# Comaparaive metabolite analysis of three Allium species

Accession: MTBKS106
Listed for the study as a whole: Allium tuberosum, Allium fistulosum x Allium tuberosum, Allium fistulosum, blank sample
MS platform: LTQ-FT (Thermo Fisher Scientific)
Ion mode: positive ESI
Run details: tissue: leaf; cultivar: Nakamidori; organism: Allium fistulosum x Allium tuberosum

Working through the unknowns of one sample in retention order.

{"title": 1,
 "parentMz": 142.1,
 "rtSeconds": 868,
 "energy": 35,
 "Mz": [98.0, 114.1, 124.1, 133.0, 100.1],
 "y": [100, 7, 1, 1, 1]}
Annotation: Best ion formula, uncertain: C6H12N3O+. This scan alone may not settle the call.

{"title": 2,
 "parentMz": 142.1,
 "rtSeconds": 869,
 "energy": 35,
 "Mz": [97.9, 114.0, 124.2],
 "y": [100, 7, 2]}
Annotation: Best ion formula, uncertain: C6H12N3O+. This scan alone may not settle the call.

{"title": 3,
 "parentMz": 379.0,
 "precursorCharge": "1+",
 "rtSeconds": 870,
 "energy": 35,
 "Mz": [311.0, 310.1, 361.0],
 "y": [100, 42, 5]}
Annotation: Reads as inorganic or metal-containing ion. This scan alone may not settle the call.

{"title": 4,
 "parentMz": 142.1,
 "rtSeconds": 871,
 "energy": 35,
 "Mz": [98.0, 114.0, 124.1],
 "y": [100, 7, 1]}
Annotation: Best ion formula, uncertain: C6H12N3O+. This scan alone may not settle the call.

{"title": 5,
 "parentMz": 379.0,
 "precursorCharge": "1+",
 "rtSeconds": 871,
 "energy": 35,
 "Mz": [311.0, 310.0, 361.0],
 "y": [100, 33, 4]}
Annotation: Reads as inorganic or metal-containing ion. This scan alone may not settle the call.

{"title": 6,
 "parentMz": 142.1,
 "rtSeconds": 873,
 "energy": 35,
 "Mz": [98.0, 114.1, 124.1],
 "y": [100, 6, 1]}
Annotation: Best ion formula, uncertain: C6H12N3O+. This scan alone may not settle the call.

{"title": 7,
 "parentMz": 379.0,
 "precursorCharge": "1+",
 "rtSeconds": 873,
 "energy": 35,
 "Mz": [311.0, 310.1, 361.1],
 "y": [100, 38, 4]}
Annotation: Reads as inorganic or metal-containing ion. This scan alone may not settle the call.

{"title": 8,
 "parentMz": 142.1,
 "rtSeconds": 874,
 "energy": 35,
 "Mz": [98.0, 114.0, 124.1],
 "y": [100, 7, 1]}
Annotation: Best ion formula, uncertain: C6H12N3O+. This scan alone may not settle the call.

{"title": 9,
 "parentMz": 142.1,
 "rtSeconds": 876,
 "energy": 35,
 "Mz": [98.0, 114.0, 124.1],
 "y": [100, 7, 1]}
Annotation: Best ion formula, uncertain: C6H12N3O+. This scan alone may not settle the call.

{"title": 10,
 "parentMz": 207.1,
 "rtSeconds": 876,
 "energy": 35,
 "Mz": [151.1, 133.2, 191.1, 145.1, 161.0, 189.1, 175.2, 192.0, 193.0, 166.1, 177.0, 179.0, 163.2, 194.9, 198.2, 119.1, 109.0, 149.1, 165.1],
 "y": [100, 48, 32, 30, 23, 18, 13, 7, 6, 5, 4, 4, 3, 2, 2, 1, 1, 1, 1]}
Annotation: Best ion formula, uncertain: C11H15N2O2+. This ion alone may not settle the call.

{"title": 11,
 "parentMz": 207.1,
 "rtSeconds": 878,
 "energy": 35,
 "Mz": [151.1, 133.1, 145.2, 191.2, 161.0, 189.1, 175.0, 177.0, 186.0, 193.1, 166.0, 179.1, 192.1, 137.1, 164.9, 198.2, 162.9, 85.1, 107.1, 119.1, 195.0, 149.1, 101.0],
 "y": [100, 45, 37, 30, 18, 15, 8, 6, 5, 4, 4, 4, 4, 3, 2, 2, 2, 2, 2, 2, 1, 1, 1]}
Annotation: Best ion formula, uncertain: C11H15N2O2+. This ion alone may not settle the call.

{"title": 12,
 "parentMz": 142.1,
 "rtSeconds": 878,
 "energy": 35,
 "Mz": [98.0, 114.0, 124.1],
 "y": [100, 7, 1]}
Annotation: Best ion formula, uncertain: C6H12N3O+.

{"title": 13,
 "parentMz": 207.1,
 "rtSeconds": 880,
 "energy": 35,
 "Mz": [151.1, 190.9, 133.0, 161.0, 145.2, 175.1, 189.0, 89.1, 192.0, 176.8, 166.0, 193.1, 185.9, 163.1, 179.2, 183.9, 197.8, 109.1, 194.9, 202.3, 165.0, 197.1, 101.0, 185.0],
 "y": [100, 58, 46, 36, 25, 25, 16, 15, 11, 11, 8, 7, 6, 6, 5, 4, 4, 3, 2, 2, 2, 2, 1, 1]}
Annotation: Best ion formula, uncertain: C11H15N2O2+. This ion alone may not settle the call.

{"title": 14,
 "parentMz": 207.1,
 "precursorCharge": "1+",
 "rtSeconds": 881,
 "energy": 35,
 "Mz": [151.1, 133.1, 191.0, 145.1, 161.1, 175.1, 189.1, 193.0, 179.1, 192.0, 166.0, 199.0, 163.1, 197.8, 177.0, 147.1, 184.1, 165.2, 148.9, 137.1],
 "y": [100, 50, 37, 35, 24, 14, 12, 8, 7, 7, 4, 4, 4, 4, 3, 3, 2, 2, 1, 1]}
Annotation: Best ion formula, uncertain: C11H15N2O2+. This ion alone may not settle the call.

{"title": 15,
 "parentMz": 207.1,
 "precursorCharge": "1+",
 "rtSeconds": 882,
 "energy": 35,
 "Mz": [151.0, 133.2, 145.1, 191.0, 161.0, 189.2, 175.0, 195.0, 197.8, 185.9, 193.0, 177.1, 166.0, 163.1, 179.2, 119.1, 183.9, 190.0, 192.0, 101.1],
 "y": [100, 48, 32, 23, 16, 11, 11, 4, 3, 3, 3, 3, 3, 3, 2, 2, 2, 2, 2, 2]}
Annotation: Best ion formula, uncertain: C11H15N2O2+. This ion alone may not settle the call.
